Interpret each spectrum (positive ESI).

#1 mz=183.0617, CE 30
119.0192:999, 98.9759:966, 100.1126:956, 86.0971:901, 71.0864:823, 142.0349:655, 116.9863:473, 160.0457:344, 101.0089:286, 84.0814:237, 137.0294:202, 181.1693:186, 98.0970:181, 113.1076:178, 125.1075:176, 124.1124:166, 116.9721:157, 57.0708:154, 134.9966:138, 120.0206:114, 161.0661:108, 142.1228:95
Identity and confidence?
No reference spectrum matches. No formula scored well. Low-mass fragments fit 71.0864 C5H11+, 57.0708 C4H9+. The spectrum may be mixed. RT 262 s.

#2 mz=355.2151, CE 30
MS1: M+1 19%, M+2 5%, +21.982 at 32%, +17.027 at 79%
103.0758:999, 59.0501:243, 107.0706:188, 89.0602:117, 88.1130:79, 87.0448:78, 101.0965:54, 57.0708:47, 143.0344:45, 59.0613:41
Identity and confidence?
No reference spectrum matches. Ranked ion formulas (unconfirmed): C16H35O6S+ (87% of fragment height). Low-mass fragments fit 107.0706 C4H11O3+, 103.0758 C5H11O2+, 101.0965 C6H13O+, 89.0602 C4H9O2+, 88.1130 C5H14N+, 87.0448 C4H7O2+, 59.0501 C3H7O+. RT 263 s.

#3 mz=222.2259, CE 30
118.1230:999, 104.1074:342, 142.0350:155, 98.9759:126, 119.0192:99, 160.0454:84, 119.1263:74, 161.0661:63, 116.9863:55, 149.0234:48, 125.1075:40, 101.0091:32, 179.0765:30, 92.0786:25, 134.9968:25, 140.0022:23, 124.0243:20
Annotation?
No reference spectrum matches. No formula scored well. The spectrum may be mixed. RT 280 s.

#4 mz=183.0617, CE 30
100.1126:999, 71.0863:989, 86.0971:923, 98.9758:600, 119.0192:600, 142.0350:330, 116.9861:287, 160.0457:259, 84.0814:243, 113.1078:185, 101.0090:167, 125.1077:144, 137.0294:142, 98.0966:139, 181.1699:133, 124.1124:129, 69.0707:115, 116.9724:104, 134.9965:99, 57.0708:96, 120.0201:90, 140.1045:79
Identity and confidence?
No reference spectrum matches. No formula scored well. Low-mass fragments fit 71.0863 C5H11+, 69.0707 C5H9+, 57.0708 C4H9+. The spectrum may be mixed. RT 282 s.

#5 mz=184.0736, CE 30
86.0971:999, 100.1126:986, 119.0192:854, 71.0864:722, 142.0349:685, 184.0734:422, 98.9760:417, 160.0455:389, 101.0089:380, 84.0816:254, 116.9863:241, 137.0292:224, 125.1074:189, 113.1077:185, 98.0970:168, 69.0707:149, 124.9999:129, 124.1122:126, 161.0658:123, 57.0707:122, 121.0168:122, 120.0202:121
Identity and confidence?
Ion formula probably C5H15NO4P+. The call may need more than this one scan. The spectrum may be mixed. RT 262 s.

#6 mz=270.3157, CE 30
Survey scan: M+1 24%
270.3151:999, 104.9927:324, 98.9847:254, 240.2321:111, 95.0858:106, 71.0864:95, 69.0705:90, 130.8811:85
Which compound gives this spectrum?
Ion formula probably C18H40N+. A better scan would help confirm this. RT 265 s.

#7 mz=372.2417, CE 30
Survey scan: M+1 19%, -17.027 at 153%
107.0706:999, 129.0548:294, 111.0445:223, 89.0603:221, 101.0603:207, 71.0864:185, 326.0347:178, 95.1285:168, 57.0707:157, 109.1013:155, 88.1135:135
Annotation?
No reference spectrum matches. No formula scored well. Low-mass fragments fit 111.0445 C6H7O2+, 109.1013 C8H13+, 107.0706 C4H11O3+, 101.0603 C5H9O2+, 89.0603 C4H9O2+, 71.0864 C5H11+, 57.0707 C4H9+. Commonly read as 89.0603 (polyethylene glycol unit), though other structures fit. RT 261 s.

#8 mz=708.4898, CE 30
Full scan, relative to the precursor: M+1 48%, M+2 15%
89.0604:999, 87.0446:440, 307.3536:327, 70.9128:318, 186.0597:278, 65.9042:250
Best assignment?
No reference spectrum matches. No formula scored well. Low-mass fragments fit 89.0604 C4H9O2+, 87.0446 C4H7O2+. Commonly read as 89.0604 (polyethylene glycol unit), though other structures fit. RT 280 s.

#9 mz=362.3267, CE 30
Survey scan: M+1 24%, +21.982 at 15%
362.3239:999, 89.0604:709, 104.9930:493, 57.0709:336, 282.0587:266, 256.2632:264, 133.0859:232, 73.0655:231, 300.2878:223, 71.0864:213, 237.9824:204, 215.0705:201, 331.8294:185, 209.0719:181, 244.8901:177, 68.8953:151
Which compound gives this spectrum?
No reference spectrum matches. No formula scored well. Low-mass fragments fit 89.0604 C4H9O2+, 73.0655 C4H9O+, 71.0864 C5H11+. Commonly read as 89.0604 (polyethylene glycol unit), though other structures fit. RT 267 s.

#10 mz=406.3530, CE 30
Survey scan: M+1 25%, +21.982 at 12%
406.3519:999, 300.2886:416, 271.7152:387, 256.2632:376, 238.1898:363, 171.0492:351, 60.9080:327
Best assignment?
Ion formula probably C22H48NO5+. This ion alone may not settle the call. RT 260 s.

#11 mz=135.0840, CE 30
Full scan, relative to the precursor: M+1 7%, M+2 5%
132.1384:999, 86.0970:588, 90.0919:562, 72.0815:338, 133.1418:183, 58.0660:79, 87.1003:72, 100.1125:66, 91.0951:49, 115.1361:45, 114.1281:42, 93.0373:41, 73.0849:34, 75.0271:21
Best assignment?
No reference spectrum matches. No formula scored well. Low-mass fragments fit 72.0815 C4H10N+, 58.0660 C3H8N+. RT 247 s.

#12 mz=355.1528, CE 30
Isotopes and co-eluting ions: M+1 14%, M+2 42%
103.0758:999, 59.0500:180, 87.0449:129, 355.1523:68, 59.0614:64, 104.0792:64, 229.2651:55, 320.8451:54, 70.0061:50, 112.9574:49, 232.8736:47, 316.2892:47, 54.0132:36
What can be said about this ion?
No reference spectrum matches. Ranked ion formulas (unconfirmed): C21H23O5+ (47% of fragment height); C15H28ClO7+ (47% of fragment height). Low-mass fragments fit 103.0758 C5H11O2+, 87.0449 C4H7O2+, 59.0500 C3H7O+. RT 253 s.

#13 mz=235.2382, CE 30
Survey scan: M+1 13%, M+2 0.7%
118.1229:999 = C6H16NO+ loss of C6H15NO, 132.1383:111 = C7H18NO+ loss of C5H13NO, 119.1263:75, 76.0764:26
Best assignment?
Ion formula probably C12H31N2O2+. The call may need more than this one scan. RT 256 s.

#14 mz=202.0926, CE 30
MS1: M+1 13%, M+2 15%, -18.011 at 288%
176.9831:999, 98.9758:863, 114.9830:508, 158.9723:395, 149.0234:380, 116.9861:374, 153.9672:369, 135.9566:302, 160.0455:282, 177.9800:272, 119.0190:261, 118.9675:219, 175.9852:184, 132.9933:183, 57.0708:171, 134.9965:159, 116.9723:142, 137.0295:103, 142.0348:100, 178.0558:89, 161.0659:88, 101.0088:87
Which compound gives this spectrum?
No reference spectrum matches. No formula scored well. Precursor loses C3H6 to 160.0455. RT 278 s.

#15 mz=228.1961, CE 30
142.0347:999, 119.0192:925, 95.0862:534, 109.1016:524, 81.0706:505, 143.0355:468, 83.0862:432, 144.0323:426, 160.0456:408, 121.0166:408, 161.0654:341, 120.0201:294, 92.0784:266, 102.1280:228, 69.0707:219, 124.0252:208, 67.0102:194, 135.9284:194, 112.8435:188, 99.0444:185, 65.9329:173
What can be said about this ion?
Composition C13H26NO2+; not identified further. A better scan would help confirm this. Much of the strong signal is not assigned to this ion. The spectrum may be mixed. RT 254 s.

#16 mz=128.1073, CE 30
58.0660:999 = C3H8N+ loss of C4H6O, 88.1127:346, 70.0659:282 = C4H8N+ loss of C3H6O, 56.0504:205 = C3H6N+ loss of C4H8O, 72.0816:54 = C4H10N+ loss of C3H4O, 128.1072:50 = C7H14NO+ precursor, 110.0968:47 = C7H12N+ loss of H2O, 99.0808:45 = C6H11O+ loss of CH3N, 59.0694:42, 125.1077:36, 88.0763:31, 84.0815:29, 86.0971:25, 89.1158:21
Best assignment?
Ion C7H14NO+, likely [M+H]+ of C7H13NO; structure open. The spectrum may be mixed. RT 238 s.

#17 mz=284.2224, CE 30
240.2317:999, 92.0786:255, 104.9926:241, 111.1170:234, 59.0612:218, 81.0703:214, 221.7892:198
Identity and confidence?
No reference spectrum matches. No formula scored well. Low-mass fragments fit 111.1170 C8H15+, 81.0703 C6H9+, 59.0612 C2H7N2+. The spectrum may be mixed. RT 271 s.

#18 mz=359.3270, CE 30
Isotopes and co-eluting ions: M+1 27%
240.2321:999 = C15H30NO+ loss of C5H13NO2, 92.0791:154, 346.6633:130, 241.2341:118, 118.9361:116, 92.0740:101, 80.0278:91
What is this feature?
Tentatively CCCCCCCCCCCC(=O)NCCC[N+](C)(C)CC(O)CO or a related isomer (C20H43N2O3, [M]+). A better scan would help confirm this. RT 232 s.
Chance of each structure for C20H43N2O3 [M]+: 69% CCCCCCCCCCCC(=O)NCCC[N+](C)(C)CC(O)CO | 31% other

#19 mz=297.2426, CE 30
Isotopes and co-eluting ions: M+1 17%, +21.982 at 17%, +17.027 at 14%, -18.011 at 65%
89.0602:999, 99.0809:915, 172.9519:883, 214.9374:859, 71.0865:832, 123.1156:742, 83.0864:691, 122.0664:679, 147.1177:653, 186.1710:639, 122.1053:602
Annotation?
Composition C18H33O3+; not identified further. RT 256 s.

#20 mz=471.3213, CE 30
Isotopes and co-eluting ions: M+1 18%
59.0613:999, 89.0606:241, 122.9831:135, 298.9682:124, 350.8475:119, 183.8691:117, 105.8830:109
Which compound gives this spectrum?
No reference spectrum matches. Ranked ion formulas (unconfirmed): C28H43N2O4+ (46% of fragment height). Low-mass fragments fit 89.0606 C4H9O2+, 59.0613 C2H7N2+. Commonly read as 89.0606 (polyethylene glycol unit), though other structures fit. RT 263 s.

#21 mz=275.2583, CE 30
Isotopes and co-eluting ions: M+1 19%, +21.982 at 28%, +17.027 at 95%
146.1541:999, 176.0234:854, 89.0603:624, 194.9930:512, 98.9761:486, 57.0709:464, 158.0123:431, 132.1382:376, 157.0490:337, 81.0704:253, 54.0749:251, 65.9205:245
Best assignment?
Ion formula probably C16H35O3+. A better scan would help confirm this. RT 264 s.

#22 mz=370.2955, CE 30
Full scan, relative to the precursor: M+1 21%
85.0291:999 = C4H5O2+, 129.0546:301 = C6H9O3+, 370.2931:288 = C21H40NO4+ precursor, 60.0816:185 = C3H10N+, 111.0444:153 = C6H7O2+, 361.3363:140, 328.0772:139, 59.0613:129, 340.3607:124, 71.0864:109 = C5H11+
Identity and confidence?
Composition C21H40NO4+; not identified further. RT 248 s.

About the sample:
Organism: Homo sapiens
Acquired on: Thermo Q Exactive Orbitrap
Genotype: IFITM3 overexpression
Strain: THP1
Material: cultured cells
Sample: chromatography: Reversed phase; ACQUITY UPLC HSS T3 (150 x 2.1mm,1.8um); group: THP1 Oe-IFITM3
Project: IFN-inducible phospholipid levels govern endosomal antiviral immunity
